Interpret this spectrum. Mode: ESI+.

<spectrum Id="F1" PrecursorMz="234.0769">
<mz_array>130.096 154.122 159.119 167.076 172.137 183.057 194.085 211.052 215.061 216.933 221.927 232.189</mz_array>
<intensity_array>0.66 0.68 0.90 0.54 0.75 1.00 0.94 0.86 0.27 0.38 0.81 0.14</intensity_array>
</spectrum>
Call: Mass differences fit SO3 to 154.122. RT 2.2 min.

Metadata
Sample origin: Homo sapiens
Instrument: maXis
Material: facial skin swab
Method: C18 reverse phase, ESI positive, maXis
Clinical group: healthy
Extract: ethanol-water 1:1
Data set: Shiseido skin samples
Keywords: skin, beauty products
MassIVE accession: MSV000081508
